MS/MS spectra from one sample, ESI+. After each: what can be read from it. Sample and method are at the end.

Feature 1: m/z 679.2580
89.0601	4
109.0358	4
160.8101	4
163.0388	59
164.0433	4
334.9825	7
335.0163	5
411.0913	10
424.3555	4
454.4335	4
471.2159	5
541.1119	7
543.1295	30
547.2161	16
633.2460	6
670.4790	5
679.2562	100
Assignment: Neutral losses: C5H8O4 to 547.2161. By mass alone: 89.0601 C4H9O2+. Retention time: 6.0 min.

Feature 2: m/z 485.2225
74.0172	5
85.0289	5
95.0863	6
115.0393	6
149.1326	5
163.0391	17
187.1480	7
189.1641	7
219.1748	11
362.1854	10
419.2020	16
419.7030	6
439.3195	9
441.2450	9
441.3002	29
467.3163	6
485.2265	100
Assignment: By mass alone: 149.1326 C11H17+, 115.0393 C5H7O3+, 95.0863 C7H11+, 85.0289 C4H5O2+. Retention time: 6.0 min.

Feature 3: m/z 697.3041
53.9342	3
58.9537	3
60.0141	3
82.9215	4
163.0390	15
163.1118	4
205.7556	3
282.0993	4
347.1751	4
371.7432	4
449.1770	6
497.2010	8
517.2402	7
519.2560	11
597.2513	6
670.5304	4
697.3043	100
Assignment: Neutral losses: C6H12O6 to 517.2402. By mass alone: 163.1118 C11H15O+. Retention time: 6.0 min.

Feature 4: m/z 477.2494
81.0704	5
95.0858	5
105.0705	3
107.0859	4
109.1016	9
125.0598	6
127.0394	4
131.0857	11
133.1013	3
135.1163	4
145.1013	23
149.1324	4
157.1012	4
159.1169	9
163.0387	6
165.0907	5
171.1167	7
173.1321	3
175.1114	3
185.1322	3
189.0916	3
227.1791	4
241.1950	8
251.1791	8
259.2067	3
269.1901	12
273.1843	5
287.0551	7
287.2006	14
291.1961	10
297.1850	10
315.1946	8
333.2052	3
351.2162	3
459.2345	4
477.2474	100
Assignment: Ion formula probably C26H37O8+. Retention time: 6.0 min.
Peak formulas, by exact mass: 81.0704 C6H9+; 95.0858 C7H11+; 105.0705 C8H9+; 107.0859 C8H11+; 109.1016 C8H13+; 125.0598 C7H9O2+; 127.0394 C6H7O3+; 131.0857 C10H11+; 133.1013 C10H13+; 135.1163 C10H15+; 145.1013 C11H13+; 149.1324 C11H17+; 157.1012 C12H13+; 159.1169 C12H15+; 163.0387 C9H7O3+; 165.0907 C10H13O2+; 171.1167 C13H15+; 173.1321 C13H17+; 175.1114 C12H15O+; 185.1322 C14H17+; 189.0916 C12H13O2+; 227.1791 C17H23+; 241.1950 C18H25+; 251.1791 C19H23+; 259.2067 C18H27O+; 269.1901 C19H25O+; 273.1843 C18H25O2+; 287.2006 C19H27O2+; 291.1961 C18H27O3+; 297.1850 C20H25O2+; 315.1946 C20H27O3+; 333.2052 C20H29O4+; 351.2162 C20H31O5+; 477.2474 C26H37O8+ (precursor)

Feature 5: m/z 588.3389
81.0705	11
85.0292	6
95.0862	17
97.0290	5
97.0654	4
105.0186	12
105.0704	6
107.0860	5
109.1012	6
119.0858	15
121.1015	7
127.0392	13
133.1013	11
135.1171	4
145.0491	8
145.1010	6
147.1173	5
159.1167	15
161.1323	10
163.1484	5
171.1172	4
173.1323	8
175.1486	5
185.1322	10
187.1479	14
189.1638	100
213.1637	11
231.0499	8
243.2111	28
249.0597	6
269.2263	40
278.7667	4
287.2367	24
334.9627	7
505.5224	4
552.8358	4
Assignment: Likely C=C1C(OC2OC(CO)C(O)C(O)C2O)CC2C(C)(C)C(O)CCC2(C)C1CCC(C)=CCOC(=O)CC(=O)O or a close isomer (C29H46O11, [M+NH4]+). Likely class: Prenol lipids. Retention time: 5.9 min.
Possible structures for C29H46O11 [M+NH4]+ (probability): C=C1C(OC2OC(CO)C(O)C(O)C2O)CC2C(C)(C)C(O)CCC2(C)C1CCC(C)=CCOC(=O)CC(=O)O 0.13; C=C1C(OC2OC(COC(=O)CC(=O)O)C(O)C(O)C2O)CC2C(C)(C)C(O)CCC2(C)C1CCC(C)=CCO 0.04; none of these 0.83
Peak formulas, by exact mass: 81.0705 C6H9+; 85.0292 C4H5O2+; 95.0862 C7H11+; 97.0290 C5H5O2+; 105.0186 C3H5O4+; 105.0704 C8H9+; 107.0860 C8H11+; 109.1012 C8H13+; 119.0858 C9H11+; 121.1015 C9H13+; 127.0392 C6H7O3+; 133.1013 C10H13+; 145.0491 C6H9O4+; 145.1010 C11H13+; 147.1173 C11H15+; 159.1167 C12H15+; 161.1323 C12H17+; 163.1484 C12H19+; 171.1172 C13H15+; 173.1323 C13H17+; 175.1486 C13H19+; 185.1322 C14H17+; 187.1479 C14H19+; 189.1638 C14H21+; 213.1637 C16H21+; 231.0499 C9H11O7+; 243.2111 C18H27+; 269.2263 C20H29+; 287.2367 C20H31O+

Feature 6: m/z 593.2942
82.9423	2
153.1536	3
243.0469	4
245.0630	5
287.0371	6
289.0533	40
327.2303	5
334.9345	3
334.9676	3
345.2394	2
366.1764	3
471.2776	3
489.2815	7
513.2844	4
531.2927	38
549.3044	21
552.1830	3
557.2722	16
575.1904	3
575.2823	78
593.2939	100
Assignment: C29H46NaO11+; most likely C29H46O11 as [M+Na]+. No structure assigned. Likely class: Prenol lipids. Retention time: 5.9 min.
Peak formulas, by exact mass: 243.0469 C8H12NaO7+; 245.0630 C8H14NaO7+; 287.0371 C9H12NaO9+; 289.0533 C9H14NaO9+; 327.2303 C20H32NaO2+; 489.2815 C26H42NaO7+; 513.2844 C28H42NaO7+ (CH4O4 lost); 531.2927 C28H44NaO8+ (CH2O3 lost); 549.3044 C28H46NaO9+ (CO2 lost); 575.2823 C29H44NaO10+ (H2O lost); 593.2939 C29H46NaO11+ (precursor)

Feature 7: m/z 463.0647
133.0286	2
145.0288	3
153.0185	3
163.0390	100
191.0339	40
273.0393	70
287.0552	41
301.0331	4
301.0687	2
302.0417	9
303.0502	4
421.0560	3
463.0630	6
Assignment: Ranked ion formulas (unconfirmed): C22H16NaO10+, score 0.48; C19H20KO11+, score 0.10. Retention time: 5.9 min.

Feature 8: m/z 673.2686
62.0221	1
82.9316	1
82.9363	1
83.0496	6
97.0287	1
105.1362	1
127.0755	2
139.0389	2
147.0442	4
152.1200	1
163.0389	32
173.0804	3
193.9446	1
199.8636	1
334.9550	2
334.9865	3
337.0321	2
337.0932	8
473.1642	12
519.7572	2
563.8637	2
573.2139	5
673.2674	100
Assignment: By mass alone: 127.0755 C7H11O2+, 83.0496 C5H7O+. Retention time: 5.9 min.

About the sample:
Organism: Euthamia graminifolia
Acquired on: Orbitrap Fusion
Study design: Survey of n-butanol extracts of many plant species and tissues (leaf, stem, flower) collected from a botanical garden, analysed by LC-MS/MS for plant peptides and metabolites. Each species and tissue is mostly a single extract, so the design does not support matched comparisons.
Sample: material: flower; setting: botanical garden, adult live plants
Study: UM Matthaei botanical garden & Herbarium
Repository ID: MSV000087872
